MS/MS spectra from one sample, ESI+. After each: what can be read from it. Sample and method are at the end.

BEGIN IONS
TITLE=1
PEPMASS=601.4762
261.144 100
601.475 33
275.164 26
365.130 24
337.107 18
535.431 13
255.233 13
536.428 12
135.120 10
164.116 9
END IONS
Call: Ranked ion formulas (unconfirmed): C33H65N2O7+ (55% of fragment height). tR 736 s.

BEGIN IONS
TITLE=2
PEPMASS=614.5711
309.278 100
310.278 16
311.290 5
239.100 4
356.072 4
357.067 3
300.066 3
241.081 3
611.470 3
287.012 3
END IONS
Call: Likely formula C37H72O5 ([M+NH4]+, ion C37H76NO5+). Estimated probability 0.78. tR 737 s.
Peak formulas, by exact mass: m/z 309.278 C20H37O2+

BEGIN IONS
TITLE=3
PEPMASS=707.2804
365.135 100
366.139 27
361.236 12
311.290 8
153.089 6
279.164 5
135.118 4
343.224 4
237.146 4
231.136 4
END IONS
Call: Tentative composition C40H44NaO10+. Estimated probability 0.58. tR 740 s.
Peak formulas, by exact mass: m/z 365.135 C20H22NaO5+

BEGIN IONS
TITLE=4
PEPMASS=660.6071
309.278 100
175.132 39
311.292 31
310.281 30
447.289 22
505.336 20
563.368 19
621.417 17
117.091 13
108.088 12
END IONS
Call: No confident match or formula. tR 740 s.

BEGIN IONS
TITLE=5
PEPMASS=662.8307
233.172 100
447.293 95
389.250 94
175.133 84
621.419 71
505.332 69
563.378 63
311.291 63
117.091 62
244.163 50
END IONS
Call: Small ions: 117.091 C6H13O2+. tR 741 s.

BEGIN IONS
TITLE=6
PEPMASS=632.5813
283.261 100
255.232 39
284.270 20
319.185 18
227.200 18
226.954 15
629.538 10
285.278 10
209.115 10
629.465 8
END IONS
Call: Tentatively CCCCCCCCCCCCCCCC(=O)OCCOCCOCCOCCOCCCCCCCCCCCCC or a related isomer (C37H74O6, [M+NH4]+). Likely class: Fatty Acyls. A better scan would help confirm this. Estimated probability 0.51. tR 746 s.
Structure candidates for C37H74O6 [M+NH4]+, most likely first: CCCCCCCCCCCCCCCC(=O)OCCOCCOCCOCCOCCCCCCCCCCCCC (0.36); something else (0.64)
Peak formulas, by exact mass: m/z 227.200 C14H27O2+; m/z 255.232 C16H31O2+; m/z 283.261 C18H35O2+; m/z 285.278 C18H37O2+

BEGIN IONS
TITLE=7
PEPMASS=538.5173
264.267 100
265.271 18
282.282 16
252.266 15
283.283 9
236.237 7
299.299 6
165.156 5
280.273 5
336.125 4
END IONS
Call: Likely formula C34H67NO3 ([M+H]+, ion C34H68NO3+). Likely class: Sphingolipids. A better scan would help confirm this. Estimated probability 0.93. tR 747 s.
Peak formulas, by exact mass: m/z 236.237 C16H30N+; m/z 264.267 C18H34N+

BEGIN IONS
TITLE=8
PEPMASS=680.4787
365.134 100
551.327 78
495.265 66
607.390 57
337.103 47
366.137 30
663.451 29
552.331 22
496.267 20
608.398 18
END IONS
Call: Tentative composition C42H67NO4P+. A better scan would help confirm this. Estimated probability 0.84. tR 755 s.
Peak formulas, by exact mass: m/z 495.265 C30H40O4P+; m/z 551.327 C34H48O4P+; m/z 607.390 C38H56O4P+ loss of C4H11N; m/z 608.398 C38H57O4P+•; m/z 663.451 C42H64O4P+ loss of NH3

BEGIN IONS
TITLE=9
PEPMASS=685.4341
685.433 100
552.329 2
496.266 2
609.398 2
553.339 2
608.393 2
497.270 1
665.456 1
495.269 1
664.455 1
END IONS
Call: Tentative composition C42H63NaO4P+. This ion alone may not settle the call. tR 758 s.

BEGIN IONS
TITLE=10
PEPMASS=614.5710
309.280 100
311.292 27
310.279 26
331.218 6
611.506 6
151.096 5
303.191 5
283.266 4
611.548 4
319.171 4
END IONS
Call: Likely formula C37H72O5 ([M+NH4]+, ion C37H76NO5+). tR 758 s.

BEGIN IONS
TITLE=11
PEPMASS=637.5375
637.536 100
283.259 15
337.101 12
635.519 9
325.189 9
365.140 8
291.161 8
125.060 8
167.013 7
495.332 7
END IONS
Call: Tentative composition C39H73O6+. A better scan would help confirm this. tR 759 s.

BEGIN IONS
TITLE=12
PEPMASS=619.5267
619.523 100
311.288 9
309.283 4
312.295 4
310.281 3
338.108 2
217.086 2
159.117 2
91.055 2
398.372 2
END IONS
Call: Tentative composition C37H72NaO5+. This ion alone may not settle the call. tR 761 s.

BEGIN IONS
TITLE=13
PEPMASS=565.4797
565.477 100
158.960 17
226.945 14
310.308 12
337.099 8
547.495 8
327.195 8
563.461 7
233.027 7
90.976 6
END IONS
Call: Tentative composition C33H66NaO5+. This ion alone may not settle the call. tR 766 s.

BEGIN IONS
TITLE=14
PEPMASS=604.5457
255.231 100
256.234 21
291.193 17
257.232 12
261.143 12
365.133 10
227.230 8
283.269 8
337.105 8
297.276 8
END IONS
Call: Not annotated. tR 767 s.

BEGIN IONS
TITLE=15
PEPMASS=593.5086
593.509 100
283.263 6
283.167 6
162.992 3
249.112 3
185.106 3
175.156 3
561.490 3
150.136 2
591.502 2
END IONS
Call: Tentative composition C35H70NaO5+. This ion alone may not settle the call. tR 768 s.

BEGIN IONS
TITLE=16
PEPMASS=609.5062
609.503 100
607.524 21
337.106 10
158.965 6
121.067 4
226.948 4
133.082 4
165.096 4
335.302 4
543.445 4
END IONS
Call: Tentative composition C37H69O6+. A better scan would help confirm this. tR 769 s.

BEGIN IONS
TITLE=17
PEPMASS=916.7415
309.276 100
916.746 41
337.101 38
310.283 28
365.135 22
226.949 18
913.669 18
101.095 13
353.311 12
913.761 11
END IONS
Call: Tentative composition C59H98NO6+. A better scan would help confirm this. tR 769 s.

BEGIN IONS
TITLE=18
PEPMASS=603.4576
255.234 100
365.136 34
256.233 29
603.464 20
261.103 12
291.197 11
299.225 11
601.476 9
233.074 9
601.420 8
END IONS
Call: Not annotated. tR 771 s.

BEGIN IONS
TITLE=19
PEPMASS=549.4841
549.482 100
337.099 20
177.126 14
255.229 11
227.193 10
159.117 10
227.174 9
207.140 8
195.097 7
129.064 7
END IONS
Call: Tentative composition C33H66NaO4+. This ion alone may not settle the call. tR 773 s.

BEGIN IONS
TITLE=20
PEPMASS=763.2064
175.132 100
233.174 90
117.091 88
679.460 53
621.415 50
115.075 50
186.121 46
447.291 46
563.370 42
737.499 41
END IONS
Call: Small ions: 117.091 C6H13O2+, 115.075 C6H11O2+. tR 776 s.

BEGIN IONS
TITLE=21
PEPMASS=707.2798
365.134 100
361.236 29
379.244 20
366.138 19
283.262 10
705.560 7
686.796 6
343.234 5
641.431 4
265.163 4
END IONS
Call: Tentative composition C40H44NaO10+. Estimated probability 0.60. tR 778 s.
Peak formulas, by exact mass: m/z 265.163 C12H25O6+; m/z 365.134 C20H22NaO5+

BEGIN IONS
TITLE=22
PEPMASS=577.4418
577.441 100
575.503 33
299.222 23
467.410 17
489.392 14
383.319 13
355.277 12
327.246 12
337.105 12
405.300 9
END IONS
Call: Tentative composition C33H62NaO6+. tR 779 s.

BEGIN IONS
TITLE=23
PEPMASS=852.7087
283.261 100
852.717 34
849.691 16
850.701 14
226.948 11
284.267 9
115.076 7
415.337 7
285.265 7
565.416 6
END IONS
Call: Tentative composition C54H94NO6+. tR 781 s.
Peak formulas, by exact mass: m/z 115.076 C6H11O2+; m/z 283.261 C18H35O2+

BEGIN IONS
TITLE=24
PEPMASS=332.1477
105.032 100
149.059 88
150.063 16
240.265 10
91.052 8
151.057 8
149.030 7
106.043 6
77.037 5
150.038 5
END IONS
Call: Composition C18H22NO5+; not identified further. A better scan would help confirm this. tR 782 s.

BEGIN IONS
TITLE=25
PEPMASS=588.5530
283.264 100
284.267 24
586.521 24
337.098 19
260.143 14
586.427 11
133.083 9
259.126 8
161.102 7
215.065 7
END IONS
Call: Tentative composition C35H74NO5+. A better scan would help confirm this. tR 783 s.

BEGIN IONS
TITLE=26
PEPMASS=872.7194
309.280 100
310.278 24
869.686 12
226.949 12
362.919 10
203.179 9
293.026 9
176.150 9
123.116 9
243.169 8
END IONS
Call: Small ions: 123.116 C9H15+. tR 785 s.

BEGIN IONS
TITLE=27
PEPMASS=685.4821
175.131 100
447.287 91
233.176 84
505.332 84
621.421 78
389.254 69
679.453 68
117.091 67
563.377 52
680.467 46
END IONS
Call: Small ions: 117.091 C6H13O2+. tR 790 s.

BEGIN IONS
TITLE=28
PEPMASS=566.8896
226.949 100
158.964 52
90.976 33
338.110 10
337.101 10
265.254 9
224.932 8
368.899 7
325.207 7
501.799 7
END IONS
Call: Reads as inorganic or metal-containing ion. A better scan would help confirm this. Estimated probability 0.64. tR 795 s.

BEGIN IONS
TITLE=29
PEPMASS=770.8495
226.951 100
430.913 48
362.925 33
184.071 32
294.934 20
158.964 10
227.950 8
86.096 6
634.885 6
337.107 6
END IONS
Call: Likely salt cluster ion: C11H7O18F6Na10+. A better scan would help confirm this. Estimated probability 0.88. tR 795 s.

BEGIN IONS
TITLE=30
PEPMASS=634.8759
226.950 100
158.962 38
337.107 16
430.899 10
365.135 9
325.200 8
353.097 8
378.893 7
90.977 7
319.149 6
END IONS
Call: Reads as inorganic or metal-containing ion. A better scan would help confirm this. Estimated probability 0.78. tR 796 s.

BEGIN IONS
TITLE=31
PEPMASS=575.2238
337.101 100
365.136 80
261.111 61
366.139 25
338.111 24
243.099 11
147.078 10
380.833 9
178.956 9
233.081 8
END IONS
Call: Likely formula C31H36O9 ([M+Na]+, ion C31H36NaO9+). A better scan would help confirm this. Estimated probability 0.74. tR 799 s.
Peak formulas, by exact mass: m/z 147.078 C8H12NaO+; m/z 233.081 C13H13O4+; m/z 243.099 C13H16NaO3+; m/z 261.111 C15H17O4+; m/z 338.111 C18H19NaO5+•

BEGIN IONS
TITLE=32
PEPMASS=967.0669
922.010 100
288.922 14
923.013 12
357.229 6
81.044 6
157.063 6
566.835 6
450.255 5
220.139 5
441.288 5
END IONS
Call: Neutral losses: C2H7N to 922.010. Small ions: 81.044 C4H5N2+. tR 801 s.

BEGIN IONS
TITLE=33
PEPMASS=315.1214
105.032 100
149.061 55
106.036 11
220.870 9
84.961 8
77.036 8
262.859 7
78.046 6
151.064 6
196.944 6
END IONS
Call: Tentatively Diethylene glycol dibenzoate, O=C(OCCOCCOC(=O)c1ccccc1)c1ccccc1 or a related isomer (C18H18O5, [M+H]+). Estimated probability 0.58. tR 810 s.
Structure candidates for C18H18O5 [M+H]+, most likely first: Diethylene glycol dibenzoate, O=C(OCCOCCOC(=O)c1ccccc1)c1ccccc1 (0.43); 2-[2-(2-benzoyloxyethoxy)ethyl]benzoic acid, O=C(OCCOCCc1ccccc1C(=O)O)c1ccccc1 (0.04); something else (0.53)
Peak formulas, by exact mass: m/z 105.032 C7H5O+

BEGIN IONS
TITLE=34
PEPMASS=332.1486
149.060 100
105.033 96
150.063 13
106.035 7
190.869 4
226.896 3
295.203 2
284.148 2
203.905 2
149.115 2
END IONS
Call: [M+NH4]+ of C18H18O5: Diethylene glycol dibenzoate, O=C(OCCOCCOC(=O)c1ccccc1)c1ccccc1. A better scan would help confirm this. Estimated probability 0.91. tR 813 s.
Structure candidates for C18H18O5 [M+NH4]+, most likely first: Diethylene glycol dibenzoate, O=C(OCCOCCOC(=O)c1ccccc1)c1ccccc1 (0.91); something else (0.09)
Peak formulas, by exact mass: m/z 105.033 C7H5O+ benzoyl; m/z 149.060 C9H9O2+ (*CCOC(=O)c1ccccc1)

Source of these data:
Source: Homo sapiens
MS platform: maXis
Study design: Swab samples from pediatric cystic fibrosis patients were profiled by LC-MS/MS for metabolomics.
Clinical group: pediatric cystic fibrosis
Method: maXis LC-MS/MS
Study: Pediatric CF samples
Repository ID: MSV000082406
